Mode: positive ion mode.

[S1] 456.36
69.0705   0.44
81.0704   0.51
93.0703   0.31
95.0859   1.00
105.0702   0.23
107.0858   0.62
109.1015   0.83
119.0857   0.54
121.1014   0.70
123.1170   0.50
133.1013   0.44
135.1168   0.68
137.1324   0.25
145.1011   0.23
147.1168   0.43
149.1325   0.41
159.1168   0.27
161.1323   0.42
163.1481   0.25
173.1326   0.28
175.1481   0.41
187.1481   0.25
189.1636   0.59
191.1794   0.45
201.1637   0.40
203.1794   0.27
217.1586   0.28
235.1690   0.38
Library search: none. No confident formula. By mass alone: 173.1326 C13H17+, 163.1481 C12H19+, 161.1323 C12H17+, 159.1168 C12H15+, 149.1325 C11H17+, 137.1324 C10H17+, 119.0857 C9H11+, 109.1015 C8H13+, 107.0858 C8H11+, 105.0702 C8H9+, 95.0859 C7H11+, 93.0703 C7H9+, 81.0704 C6H9+, 69.0705 C5H9+. It comes off at 6.7 min.

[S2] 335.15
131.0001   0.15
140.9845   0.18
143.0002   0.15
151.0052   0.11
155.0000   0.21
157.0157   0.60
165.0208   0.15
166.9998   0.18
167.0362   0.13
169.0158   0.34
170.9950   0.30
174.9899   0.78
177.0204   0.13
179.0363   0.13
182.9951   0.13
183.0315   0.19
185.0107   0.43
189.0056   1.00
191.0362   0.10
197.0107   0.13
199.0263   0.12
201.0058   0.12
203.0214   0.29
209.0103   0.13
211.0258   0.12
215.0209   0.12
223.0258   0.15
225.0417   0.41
Probably not a sample metabolite as such: nickel adduct ion, NiC16H27N3O+. Confidence 0.84. It comes off at 6.9 min.

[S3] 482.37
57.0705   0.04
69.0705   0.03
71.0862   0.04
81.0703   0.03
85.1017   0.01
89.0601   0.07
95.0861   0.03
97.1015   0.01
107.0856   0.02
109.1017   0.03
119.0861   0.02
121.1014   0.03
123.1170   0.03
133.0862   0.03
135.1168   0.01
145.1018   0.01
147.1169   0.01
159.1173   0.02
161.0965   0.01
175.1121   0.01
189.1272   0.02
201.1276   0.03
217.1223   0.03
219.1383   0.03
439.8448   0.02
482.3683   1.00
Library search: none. No confident formula. By mass alone: 159.1173 C12H15+, 119.0861 C9H11+, 109.1017 C8H13+, 107.0856 C8H11+, 97.1015 C7H13+, 95.0861 C7H11+, 89.0601 C4H9O2+, 85.1017 C6H13+, 81.0703 C6H9+, 69.0705 C5H9+. Commonly read as 89.0601 (polyethylene glycol unit), though other structures fit. It comes off at 6.8 min.

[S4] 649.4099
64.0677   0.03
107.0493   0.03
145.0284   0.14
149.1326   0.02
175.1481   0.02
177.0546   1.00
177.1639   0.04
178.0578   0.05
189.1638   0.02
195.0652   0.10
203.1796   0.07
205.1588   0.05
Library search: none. No confident formula. It comes off at 6.9 min.

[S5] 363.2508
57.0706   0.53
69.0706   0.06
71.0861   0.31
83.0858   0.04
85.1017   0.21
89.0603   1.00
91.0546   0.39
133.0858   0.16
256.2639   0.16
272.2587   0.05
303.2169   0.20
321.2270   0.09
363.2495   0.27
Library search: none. No confident formula. By mass alone: 91.0546 C7H7+, 89.0603 C4H9O2+, 85.1017 C6H13+, 71.0861 C5H11+. Commonly read as 91.0546 (benzyl or tropylium), 89.0603 (polyethylene glycol unit), though other structures fit. It comes off at 6.8 min.

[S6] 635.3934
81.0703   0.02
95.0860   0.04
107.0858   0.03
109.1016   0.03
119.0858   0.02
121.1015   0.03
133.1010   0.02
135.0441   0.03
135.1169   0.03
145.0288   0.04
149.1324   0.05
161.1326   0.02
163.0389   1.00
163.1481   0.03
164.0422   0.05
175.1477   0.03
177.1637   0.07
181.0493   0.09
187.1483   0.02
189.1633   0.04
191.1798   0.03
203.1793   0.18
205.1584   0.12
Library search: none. No confident formula. It comes off at 6.8 min.

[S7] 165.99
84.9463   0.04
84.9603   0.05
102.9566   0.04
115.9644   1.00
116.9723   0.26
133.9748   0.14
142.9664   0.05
Likely inorganic or metal-containing ion. Confidence 0.80. It comes off at 6.8 min.

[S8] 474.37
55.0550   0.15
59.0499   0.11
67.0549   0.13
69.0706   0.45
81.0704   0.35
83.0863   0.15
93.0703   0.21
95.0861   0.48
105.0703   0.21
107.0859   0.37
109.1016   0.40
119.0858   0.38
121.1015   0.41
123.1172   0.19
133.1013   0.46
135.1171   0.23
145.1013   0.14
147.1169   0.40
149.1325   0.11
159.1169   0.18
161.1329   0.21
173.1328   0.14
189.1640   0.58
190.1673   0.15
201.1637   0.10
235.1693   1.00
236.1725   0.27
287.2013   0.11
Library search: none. No confident formula. By mass alone: 173.1328 C13H17+, 161.1329 C12H17+, 159.1169 C12H15+, 149.1325 C11H17+, 119.0858 C9H11+, 109.1016 C8H13+, 107.0859 C8H11+, 105.0703 C8H9+, 95.0861 C7H11+, 93.0703 C7H9+, 81.0704 C6H9+. It comes off at 6.8 min.

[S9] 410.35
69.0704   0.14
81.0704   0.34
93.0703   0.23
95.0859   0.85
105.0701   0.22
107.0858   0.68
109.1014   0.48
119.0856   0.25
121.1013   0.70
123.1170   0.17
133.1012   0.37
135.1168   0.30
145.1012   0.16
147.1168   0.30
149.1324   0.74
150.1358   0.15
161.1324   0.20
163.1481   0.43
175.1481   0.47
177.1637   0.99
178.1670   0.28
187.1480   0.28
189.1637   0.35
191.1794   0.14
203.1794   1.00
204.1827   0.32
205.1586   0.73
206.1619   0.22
The ion is C29H45O+. The selected precursor is its M+1 isotope peak. Confidence 0.93. It comes off at 6.8 min.

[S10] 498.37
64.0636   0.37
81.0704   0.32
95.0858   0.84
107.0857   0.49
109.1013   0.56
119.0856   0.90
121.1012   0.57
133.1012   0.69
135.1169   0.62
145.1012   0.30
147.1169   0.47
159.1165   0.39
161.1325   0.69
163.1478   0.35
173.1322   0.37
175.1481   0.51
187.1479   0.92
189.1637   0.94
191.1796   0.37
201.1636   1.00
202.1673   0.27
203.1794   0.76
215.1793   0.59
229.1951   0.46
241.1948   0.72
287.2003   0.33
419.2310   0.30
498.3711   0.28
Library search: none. No confident formula. By mass alone: 173.1322 C13H17+, 163.1478 C12H19+, 161.1325 C12H17+, 159.1165 C12H15+, 119.0856 C9H11+, 109.1013 C8H13+, 107.0857 C8H11+, 95.0858 C7H11+, 81.0704 C6H9+. It comes off at 6.7 min.

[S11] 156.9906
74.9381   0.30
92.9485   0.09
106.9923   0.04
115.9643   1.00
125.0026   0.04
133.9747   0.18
Likely inorganic or metal-containing ion. Confidence 0.80. It comes off at 6.8 min.

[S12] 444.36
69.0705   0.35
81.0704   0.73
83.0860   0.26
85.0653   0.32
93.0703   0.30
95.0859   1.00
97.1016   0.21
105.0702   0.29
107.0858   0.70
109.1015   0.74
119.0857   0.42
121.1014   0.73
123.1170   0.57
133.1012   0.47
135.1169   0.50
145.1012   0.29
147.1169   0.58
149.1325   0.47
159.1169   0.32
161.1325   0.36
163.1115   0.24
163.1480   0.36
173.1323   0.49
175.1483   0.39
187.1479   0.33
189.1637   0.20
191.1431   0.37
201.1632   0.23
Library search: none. No confident formula. By mass alone: 173.1323 C13H17+, 163.1480 C12H19+, 163.1115 C11H15O+, 161.1325 C12H17+, 159.1169 C12H15+, 149.1325 C11H17+, 119.0857 C9H11+, 109.1015 C8H13+, 107.0858 C8H11+, 105.0702 C8H9+, 97.1016 C7H13+, 95.0859 C7H11+, 93.0703 C7H9+, 85.0653 C5H9O+, 83.0860 C6H11+, 81.0704 C6H9+, 69.0705 C5H9+. It comes off at 6.9 min.

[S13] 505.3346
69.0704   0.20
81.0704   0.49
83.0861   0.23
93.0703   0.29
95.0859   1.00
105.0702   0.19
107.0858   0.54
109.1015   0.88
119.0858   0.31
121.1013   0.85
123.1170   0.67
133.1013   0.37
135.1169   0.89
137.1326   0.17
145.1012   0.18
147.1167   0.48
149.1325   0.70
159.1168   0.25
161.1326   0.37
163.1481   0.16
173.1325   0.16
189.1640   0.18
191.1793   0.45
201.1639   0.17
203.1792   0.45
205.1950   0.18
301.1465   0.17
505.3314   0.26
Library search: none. No confident formula. By mass alone: 173.1325 C13H17+, 163.1481 C12H19+, 161.1326 C12H17+, 159.1168 C12H15+, 149.1325 C11H17+, 137.1326 C10H17+, 119.0858 C9H11+, 109.1015 C8H13+, 107.0858 C8H11+, 105.0702 C8H9+, 95.0859 C7H11+, 93.0703 C7H9+, 83.0861 C6H11+, 81.0704 C6H9+, 69.0704 C5H9+. It comes off at 6.8 min.

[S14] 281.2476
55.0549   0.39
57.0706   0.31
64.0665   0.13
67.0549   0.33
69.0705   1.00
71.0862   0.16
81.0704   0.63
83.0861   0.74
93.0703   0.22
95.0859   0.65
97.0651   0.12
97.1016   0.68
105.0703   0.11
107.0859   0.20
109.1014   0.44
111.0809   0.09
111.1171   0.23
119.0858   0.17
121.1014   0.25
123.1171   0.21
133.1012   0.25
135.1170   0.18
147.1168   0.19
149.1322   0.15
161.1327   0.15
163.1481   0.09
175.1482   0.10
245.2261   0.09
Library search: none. No confident formula. By mass alone: 163.1481 C12H19+, 149.1322 C11H17+, 111.1171 C8H15+, 111.0809 C7H11O+, 109.1014 C8H13+, 107.0859 C8H11+, 97.1016 C7H13+, 97.0651 C6H9O+, 95.0859 C7H11+, 93.0703 C7H9+, 83.0861 C6H11+, 81.0704 C6H9+, 69.0705 C5H9+. It comes off at 6.8 min.

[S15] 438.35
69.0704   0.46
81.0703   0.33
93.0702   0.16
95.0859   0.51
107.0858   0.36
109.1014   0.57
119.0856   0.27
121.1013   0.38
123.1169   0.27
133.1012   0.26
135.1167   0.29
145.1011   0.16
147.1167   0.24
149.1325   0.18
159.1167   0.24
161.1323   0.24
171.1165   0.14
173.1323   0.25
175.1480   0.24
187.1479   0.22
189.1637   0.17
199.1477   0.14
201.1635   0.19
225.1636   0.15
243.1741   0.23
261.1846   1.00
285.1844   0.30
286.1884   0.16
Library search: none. No confident formula. By mass alone: 173.1323 C13H17+, 171.1165 C13H15+, 161.1323 C12H17+, 159.1167 C12H15+, 149.1325 C11H17+, 119.0856 C9H11+, 109.1014 C8H13+, 107.0858 C8H11+, 95.0859 C7H11+, 93.0702 C7H9+, 81.0703 C6H9+, 69.0704 C5H9+. It comes off at 6.7 min.

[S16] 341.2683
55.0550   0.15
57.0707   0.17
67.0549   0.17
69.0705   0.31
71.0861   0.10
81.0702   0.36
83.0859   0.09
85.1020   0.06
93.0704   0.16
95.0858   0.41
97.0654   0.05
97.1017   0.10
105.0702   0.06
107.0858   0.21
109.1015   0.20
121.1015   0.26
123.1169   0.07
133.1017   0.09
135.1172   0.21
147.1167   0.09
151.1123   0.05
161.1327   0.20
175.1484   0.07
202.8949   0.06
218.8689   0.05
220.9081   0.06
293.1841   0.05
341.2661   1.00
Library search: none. No confident formula. By mass alone: 151.1123 C10H15O+, 109.1015 C8H13+, 107.0858 C8H11+, 105.0702 C8H9+, 97.1017 C7H13+, 97.0654 C6H9O+, 95.0858 C7H11+, 93.0704 C7H9+, 83.0859 C6H11+, 81.0702 C6H9+, 71.0861 C5H11+. It comes off at 6.8 min.

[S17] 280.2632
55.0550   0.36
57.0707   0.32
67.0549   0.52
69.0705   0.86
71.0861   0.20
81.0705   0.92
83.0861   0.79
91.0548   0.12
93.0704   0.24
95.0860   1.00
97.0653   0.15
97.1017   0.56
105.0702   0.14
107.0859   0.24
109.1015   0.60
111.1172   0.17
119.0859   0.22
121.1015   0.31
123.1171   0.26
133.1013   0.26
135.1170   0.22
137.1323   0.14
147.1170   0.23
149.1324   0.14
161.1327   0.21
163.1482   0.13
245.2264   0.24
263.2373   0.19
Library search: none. No confident formula. By mass alone: 163.1482 C12H19+, 149.1324 C11H17+, 137.1323 C10H17+, 111.1172 C8H15+, 109.1015 C8H13+, 107.0859 C8H11+, 97.1017 C7H13+, 97.0653 C6H9O+, 95.0860 C7H11+, 93.0704 C7H9+, 83.0861 C6H11+, 81.0705 C6H9+, 71.0861 C5H11+. It comes off at 6.8 min.

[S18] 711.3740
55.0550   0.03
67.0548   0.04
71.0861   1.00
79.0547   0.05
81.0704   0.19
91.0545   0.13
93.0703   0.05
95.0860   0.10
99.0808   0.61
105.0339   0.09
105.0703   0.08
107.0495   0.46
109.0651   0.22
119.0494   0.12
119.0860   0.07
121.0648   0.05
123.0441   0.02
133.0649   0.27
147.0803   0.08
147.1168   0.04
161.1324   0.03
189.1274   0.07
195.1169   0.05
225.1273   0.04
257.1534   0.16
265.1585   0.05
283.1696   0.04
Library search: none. No confident formula. By mass alone: 147.0803 C10H11O+, 119.0860 C9H11+, 109.0651 C7H9O+, 107.0495 C7H7O+, 105.0703 C8H9+, 99.0808 C6H11O+, 95.0860 C7H11+, 91.0545 C7H7+, 81.0704 C6H9+, 79.0547 C6H7+, 71.0861 C5H11+. It comes off at 6.7 min.

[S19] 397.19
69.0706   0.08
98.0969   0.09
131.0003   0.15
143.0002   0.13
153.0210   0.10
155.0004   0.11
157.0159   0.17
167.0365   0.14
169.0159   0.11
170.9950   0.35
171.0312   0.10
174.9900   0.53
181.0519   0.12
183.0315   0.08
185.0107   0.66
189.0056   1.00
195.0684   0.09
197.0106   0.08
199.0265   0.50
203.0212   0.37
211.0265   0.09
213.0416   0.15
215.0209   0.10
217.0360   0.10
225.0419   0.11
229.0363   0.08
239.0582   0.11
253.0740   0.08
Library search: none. No confident formula. By mass alone: 98.0969 C6H12N+. It comes off at 6.8 min.

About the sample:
Sample origin: Euphorbiaceae
Mass spectrometer: Q-Exactive Plus
Preparation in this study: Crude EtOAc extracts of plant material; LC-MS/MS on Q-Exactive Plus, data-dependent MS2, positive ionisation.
Sample: extract: ethyl acetate; method: Q-Exactive Plus, ddMS2, positive mode; material: plant crude extract; setting: New Caledonia
Data set: New Caledonian Euphorbiaceae part2
